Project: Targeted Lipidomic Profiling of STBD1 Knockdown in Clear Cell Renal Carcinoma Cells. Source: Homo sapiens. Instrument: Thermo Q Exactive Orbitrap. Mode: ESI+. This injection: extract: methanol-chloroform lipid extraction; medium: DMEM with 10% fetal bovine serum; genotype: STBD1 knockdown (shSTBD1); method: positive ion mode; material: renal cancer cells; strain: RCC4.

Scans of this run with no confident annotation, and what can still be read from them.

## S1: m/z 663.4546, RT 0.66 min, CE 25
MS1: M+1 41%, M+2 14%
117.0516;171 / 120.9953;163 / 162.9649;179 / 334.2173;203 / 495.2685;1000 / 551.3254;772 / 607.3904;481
Ion formula C42H64O4P+; adduct and structure open. This scan alone may not settle the call.

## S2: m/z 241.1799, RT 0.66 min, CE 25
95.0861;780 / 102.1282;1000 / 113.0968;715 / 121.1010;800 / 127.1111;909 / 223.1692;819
Ion formula C14H25O3+; adduct and structure open. This scan alone may not settle the call. The spectrum may be mixed.

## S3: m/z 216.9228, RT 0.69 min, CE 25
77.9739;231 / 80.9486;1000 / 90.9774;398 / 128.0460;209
Likely inorganic or metal-containing ion. The spectrum may be mixed.

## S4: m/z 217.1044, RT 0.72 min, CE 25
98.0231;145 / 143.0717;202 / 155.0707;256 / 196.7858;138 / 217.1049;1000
Likely inorganic or metal-containing ion. This scan alone may not settle the call. The spectrum may be mixed.

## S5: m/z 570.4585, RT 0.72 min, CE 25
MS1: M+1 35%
81.0721;501 / 89.0602;1000 <C4H9O2+> / 133.0859;970 <C6H13O3+> / 148.0735;560 / 177.1117;654
Ion C29H64NO9+, likely [M+NH4]+ of C29H60O9; structure open. This scan alone may not settle the call.
Structure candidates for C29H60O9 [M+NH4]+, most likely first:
  30% CCCCCCCCCCCCCOCCOCCOCCOCCOCCOCCOCCOCCO
  4% CCCCCCCCCCCC(C)OCCOCCOCCOCCOCCOCCOCCOCCO
  3% CC(C)CCCCCCCCCCOCCOCCOCCOCCOCCOCCOCCOCCO
  63% other

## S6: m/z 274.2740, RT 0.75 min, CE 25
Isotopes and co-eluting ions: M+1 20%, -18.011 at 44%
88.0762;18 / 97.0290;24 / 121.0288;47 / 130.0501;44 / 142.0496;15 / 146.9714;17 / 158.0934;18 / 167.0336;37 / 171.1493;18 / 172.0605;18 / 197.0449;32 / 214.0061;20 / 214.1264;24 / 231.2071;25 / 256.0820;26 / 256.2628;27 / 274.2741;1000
Tentative composition C16H36NO2+. This scan alone may not settle the call.

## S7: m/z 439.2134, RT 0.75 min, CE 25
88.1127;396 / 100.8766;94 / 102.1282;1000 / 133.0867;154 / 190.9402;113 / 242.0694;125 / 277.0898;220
By mass alone: 133.0867 C6H13O3+, 102.1282 C6H16N+, 88.1127 C5H14N+. Often a marker: 133.0867 (polyethylene glycol unit); isomers are possible.

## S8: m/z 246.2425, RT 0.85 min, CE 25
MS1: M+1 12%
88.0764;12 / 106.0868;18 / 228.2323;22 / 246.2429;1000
Ion formula C14H32NO2+; adduct and structure open.

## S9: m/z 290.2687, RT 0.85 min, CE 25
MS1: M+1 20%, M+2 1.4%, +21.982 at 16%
88.0764;11 <C4H10NO+> / 102.0918;7 / 228.2324;211 <C14H30NO+ loss of C2H6O2> / 272.2584;19 / 290.2691;1000 <C16H36NO3+ precursor>
Ion C16H36NO3+, likely [M+H]+ of C16H35NO3; structure open.
Structure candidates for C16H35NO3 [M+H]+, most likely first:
  23% N,N-bis(2-hydroxyethyl)dodecan-1-amine oxide, CCCCCCCCCCCC[N+]([O-])(CCO)CCO
  21% 2-[decyl-[2-(2-hydroxyethoxy)ethyl]amino]ethanol, CCCCCCCCCCN(CCO)CCOCCO
  5% 1-[bis(2-hydroxyethyl)amino]dodecan-2-ol, CCCCCCCCCCC(O)CN(CCO)CCO
  51% other

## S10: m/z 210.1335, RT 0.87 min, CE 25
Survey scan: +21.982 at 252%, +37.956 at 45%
88.0764;138 <C4H10NO+> / 106.0867;975 <C4H12NO2+> / 118.0867;200 <C5H12NO2+ loss of C3H8O3> / 144.1021;12 / 150.0549;11 / 174.1129;15 / 192.1232;77 <C8H18NO4+ loss of H2O> / 210.1336;1000 <C8H20NO5+ precursor>
[M+H]+ of C8H19NO5; best candidate, uncertain: bis-tris, OCCN(CCO)C(CO)(CO)CO. Class: Organonitrogen compounds.
Structure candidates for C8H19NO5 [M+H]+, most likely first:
  66% bis-tris, OCCN(CCO)C(CO)(CO)CO
  34% other

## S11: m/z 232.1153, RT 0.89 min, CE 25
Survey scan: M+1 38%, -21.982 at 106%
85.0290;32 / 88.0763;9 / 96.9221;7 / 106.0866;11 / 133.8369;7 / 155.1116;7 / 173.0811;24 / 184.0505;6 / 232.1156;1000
By mass alone: 106.0866 C4H12NO2+, 88.0763 C4H10NO+.

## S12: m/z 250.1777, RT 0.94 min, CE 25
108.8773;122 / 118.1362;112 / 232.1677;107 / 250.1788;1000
Ion formula C13H25NNaO2+; adduct and structure open. This ion alone may not settle the call.

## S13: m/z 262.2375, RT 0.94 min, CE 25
88.0765;9 <C4H10NO+> / 118.0866;6 <C5H12NO2+> / 122.0816;26 <C4H12NO3+> / 200.2011;87 <C12H26NO+ loss of C2H6O2> / 214.2167;85 <C13H28NO+ loss of CH4O2> / 244.2281;12 <C14H30NO2+ loss of H2O> / 262.2379;1000 <C14H32NO3+ precursor>
[M+H]+ of C14H31NO3; best candidate, uncertain: 2-[2-(2-hydroxyethoxy)ethyl-octylamino]ethanol, CCCCCCCCN(CCO)CCOCCO. This scan alone may not settle the call.
Structure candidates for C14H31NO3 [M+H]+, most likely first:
  64% 2-[2-(2-hydroxyethoxy)ethyl-octylamino]ethanol, CCCCCCCCN(CCO)CCOCCO
  36% other

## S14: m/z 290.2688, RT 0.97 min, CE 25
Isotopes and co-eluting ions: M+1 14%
88.0763;12 <C4H10NO+> / 102.0919;9 <C5H12NO+> / 228.2324;212 <C14H30NO+ loss of C2H6O2> / 272.2582;20 / 290.2692;1000 <C16H36NO3+ precursor>
Ion C16H36NO3+, likely [M+H]+ of C16H35NO3; structure open.
Structure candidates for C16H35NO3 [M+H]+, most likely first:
  23% N,N-bis(2-hydroxyethyl)dodecan-1-amine oxide, CCCCCCCCCCCC[N+]([O-])(CCO)CCO
  21% 2-[decyl-[2-(2-hydroxyethoxy)ethyl]amino]ethanol, CCCCCCCCCCN(CCO)CCOCCO
  5% 1-[bis(2-hydroxyethyl)amino]dodecan-2-ol, CCCCCCCCCCC(O)CN(CCO)CCO
  51% other

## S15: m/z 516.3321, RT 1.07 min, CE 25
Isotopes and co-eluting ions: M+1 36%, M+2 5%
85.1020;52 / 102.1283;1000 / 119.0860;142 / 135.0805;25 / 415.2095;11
Candidate ion formulas, none certain: C30H46NO6+, score 0.89. Assuming C30H46NO6+: fragment formulas: 119.0860 C9H11+, 102.1283 C6H16N+, 85.1020 C6H13+.

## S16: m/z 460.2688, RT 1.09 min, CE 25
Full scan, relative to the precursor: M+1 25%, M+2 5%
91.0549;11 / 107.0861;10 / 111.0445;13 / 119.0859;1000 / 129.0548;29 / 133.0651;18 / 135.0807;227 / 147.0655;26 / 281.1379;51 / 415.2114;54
By mass alone: 135.0807 C9H11O+, 119.0859 C9H11+.

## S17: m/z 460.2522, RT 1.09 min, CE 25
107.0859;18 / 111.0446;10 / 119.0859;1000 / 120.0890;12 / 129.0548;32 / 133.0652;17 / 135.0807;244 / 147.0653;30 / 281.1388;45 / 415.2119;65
By mass alone: 135.0807 C9H11O+, 119.0859 C9H11+. The spectrum may be mixed.

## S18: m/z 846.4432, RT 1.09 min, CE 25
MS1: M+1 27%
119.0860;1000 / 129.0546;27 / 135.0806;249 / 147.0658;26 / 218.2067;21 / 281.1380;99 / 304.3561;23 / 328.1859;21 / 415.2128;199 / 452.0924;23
By mass alone: 135.0806 C9H11O+, 119.0860 C9H11+.

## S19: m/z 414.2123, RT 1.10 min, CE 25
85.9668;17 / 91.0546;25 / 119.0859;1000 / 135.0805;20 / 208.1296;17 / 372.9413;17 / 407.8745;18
By mass alone: 119.0859 C9H11+. Candidate ion formulas, none certain: C20H32NO8+, score 0.57. Top candidate: [M+NH4]+ of C20H28O8.
